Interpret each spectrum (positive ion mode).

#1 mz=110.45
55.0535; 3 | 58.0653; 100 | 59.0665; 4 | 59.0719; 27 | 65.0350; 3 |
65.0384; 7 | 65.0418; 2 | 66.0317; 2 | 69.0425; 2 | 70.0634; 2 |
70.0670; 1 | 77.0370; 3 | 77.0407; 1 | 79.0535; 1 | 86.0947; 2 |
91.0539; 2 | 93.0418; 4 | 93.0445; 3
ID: No formula scored well. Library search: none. RT = 250 s

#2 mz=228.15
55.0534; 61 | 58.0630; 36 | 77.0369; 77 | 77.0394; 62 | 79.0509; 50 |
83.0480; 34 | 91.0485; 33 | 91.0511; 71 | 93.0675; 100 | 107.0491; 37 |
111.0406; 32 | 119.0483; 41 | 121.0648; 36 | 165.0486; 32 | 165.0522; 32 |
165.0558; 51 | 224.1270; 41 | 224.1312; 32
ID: No formula scored well. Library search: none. RT = 257 s

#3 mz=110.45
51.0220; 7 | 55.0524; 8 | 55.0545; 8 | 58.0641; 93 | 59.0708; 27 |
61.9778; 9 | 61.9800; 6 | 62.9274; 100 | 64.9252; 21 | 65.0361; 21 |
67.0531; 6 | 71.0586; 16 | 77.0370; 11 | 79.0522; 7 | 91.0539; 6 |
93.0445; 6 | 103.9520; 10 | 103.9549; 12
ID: No formula scored well. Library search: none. RT = 408 s

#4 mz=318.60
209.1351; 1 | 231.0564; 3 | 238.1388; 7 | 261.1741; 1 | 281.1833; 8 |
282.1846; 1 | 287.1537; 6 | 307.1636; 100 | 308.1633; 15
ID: Reads as inorganic or metal-containing ion. A better scan would help confirm this. Confidence 0.78. RT = 410 s

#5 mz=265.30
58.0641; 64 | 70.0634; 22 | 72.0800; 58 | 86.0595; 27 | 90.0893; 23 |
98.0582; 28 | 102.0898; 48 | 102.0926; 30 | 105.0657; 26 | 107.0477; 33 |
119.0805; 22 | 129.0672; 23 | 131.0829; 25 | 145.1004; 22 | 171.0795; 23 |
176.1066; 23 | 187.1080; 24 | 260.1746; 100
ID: No formula scored well. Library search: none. RT = 411 s

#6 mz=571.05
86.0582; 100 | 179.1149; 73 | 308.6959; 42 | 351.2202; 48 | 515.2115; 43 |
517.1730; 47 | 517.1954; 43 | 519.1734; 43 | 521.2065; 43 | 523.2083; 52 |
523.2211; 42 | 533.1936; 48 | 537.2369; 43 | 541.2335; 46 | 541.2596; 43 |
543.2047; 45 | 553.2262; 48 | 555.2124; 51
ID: Reads as inorganic or metal-containing ion. A better scan would help confirm this. Confidence 0.78. RT = 418 s

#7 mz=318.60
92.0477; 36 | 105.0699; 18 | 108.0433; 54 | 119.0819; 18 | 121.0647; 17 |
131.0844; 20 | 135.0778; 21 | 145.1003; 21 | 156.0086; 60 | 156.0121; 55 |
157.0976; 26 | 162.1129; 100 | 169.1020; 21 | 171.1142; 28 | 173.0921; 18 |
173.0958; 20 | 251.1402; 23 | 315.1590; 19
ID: Small ions: 105.0699 C8H9+. No formula scored well. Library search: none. RT = 484 s

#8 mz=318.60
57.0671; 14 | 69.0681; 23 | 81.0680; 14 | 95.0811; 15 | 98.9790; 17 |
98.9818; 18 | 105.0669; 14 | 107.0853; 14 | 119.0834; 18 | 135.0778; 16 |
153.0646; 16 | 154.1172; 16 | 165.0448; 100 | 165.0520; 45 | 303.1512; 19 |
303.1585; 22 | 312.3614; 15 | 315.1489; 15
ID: Small ions: 107.0853 C8H11+. No formula scored well. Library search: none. RT = 685 s

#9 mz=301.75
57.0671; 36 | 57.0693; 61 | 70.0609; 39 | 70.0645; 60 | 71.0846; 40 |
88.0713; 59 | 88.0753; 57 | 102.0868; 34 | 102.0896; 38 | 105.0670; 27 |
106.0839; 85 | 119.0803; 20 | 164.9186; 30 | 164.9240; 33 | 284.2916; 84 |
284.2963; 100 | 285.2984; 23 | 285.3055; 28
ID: No formula scored well. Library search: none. RT = 721 s

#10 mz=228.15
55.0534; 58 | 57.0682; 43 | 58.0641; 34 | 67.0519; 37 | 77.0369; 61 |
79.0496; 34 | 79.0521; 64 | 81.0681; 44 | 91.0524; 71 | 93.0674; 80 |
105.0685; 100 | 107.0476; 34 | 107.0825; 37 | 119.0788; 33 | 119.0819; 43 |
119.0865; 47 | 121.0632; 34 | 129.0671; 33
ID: No formula scored well. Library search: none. RT = 747 s

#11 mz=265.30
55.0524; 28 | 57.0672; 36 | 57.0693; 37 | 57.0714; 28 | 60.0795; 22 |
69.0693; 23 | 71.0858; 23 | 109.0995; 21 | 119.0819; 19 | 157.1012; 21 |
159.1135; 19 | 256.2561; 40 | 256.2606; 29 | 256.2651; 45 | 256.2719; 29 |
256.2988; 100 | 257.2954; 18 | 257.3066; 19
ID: No formula scored well. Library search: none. RT = 857 s

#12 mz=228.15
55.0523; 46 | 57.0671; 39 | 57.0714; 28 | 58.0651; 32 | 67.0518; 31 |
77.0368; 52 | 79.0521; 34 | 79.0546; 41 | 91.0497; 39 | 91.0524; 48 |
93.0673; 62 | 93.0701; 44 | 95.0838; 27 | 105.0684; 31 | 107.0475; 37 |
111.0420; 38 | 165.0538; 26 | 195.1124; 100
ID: Small ions: 93.0701 C7H9+, 79.0546 C6H7+, 58.0651 C3H8N+. No formula scored well. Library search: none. RT = 888 s

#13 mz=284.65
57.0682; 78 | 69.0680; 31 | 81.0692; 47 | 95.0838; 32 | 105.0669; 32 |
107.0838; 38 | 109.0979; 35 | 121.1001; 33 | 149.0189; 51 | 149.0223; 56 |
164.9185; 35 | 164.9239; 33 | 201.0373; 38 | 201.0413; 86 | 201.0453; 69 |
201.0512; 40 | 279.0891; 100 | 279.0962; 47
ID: No formula scored well. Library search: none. RT = 1113 s

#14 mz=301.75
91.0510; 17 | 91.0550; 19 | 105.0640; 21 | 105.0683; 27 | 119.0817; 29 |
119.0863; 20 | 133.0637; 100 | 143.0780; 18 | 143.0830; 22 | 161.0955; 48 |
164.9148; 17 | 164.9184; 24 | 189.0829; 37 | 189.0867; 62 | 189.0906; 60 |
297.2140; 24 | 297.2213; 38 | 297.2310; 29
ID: No formula scored well. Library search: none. RT = 1123 s

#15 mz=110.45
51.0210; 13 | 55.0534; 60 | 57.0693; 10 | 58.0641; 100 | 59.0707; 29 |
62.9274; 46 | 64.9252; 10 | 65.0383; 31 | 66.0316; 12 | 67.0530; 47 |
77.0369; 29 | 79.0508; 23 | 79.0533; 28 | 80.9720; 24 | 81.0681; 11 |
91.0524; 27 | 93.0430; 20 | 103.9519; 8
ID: No formula scored well. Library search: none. RT = 1206 s

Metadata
Study organism: Water
Preparation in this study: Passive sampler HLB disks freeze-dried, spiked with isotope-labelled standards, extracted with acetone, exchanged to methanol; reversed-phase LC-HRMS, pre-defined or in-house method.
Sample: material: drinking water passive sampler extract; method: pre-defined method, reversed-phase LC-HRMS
Keywords: Network
